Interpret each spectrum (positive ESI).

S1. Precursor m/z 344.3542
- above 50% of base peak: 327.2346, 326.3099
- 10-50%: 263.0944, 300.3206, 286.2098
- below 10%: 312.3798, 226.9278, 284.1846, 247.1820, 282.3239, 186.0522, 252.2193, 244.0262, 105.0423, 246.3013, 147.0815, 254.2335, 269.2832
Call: Ion formula probably C21H46NO2+. Much of the strong signal is not assigned to this ion. Elutes at 11.7 min.

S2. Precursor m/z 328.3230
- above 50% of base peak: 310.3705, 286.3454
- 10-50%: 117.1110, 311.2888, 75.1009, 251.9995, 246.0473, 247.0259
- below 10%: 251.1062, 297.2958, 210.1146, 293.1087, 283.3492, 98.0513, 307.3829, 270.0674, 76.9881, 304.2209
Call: Ion formula probably C20H42NO2+. Much of the strong signal is not assigned to this ion. Elutes at 11.7 min.

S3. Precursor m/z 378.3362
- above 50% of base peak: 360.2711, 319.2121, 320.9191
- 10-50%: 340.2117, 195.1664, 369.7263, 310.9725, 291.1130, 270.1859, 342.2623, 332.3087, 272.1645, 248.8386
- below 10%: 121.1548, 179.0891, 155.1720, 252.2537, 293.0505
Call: The ion is C22H45NNaO2+. Another ion of the same compound would help confirm this. Much of the strong signal is not assigned to this ion. Elutes at 11.7 min.

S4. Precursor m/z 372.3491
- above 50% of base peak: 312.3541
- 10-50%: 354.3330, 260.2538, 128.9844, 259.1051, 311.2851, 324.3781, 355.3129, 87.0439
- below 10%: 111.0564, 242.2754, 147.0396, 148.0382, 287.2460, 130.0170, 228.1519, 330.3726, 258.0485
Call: Ion formula probably C22H46NO3+. Much of the strong signal is not assigned to this ion. Elutes at 11.8 min.

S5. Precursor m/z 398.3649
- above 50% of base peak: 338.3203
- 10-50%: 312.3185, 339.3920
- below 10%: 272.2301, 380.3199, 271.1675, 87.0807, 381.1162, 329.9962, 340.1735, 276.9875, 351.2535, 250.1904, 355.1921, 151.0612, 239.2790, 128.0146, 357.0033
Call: The ion is C24H48NO3+. This scan alone may not settle the call. Confidence 0.97. Elutes at 11.8 min.
Peak assignments: 87.0807 C5H11O+

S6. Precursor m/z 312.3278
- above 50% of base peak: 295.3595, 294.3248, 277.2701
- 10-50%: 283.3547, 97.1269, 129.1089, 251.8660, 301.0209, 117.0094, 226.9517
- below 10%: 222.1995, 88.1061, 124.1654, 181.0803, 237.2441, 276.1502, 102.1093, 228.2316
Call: Ion formula probably C20H42NO+. This scan alone may not settle the call. Much of the strong signal is not assigned to this ion. Elutes at 11.9 min.

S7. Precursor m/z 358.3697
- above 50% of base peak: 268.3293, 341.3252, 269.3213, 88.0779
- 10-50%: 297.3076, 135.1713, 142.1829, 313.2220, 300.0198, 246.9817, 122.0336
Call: The ion is C22H48NO2+. Much of the strong signal is not assigned to this ion. Elutes at 11.9 min.

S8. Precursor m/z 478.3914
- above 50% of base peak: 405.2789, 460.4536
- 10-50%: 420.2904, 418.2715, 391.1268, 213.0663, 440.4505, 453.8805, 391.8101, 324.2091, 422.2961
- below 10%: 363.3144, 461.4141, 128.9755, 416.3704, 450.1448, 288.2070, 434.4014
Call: Ion formula probably C29H52NO4+. This scan alone may not settle the call. Much of the strong signal is not assigned to this ion. Elutes at 11.9 min.

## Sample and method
Organism: Homo sapiens
Instrument: LTQ Orbitrap Velos
Study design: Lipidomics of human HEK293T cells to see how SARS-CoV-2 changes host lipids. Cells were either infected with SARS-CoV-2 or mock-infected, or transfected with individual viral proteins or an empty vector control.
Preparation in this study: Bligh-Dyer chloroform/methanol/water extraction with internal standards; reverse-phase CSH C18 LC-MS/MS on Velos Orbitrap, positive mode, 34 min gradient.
Strain: HEK293T
Treatment: viral protein NSP9 plasmid
Material: cells
Time: 48 h
Study: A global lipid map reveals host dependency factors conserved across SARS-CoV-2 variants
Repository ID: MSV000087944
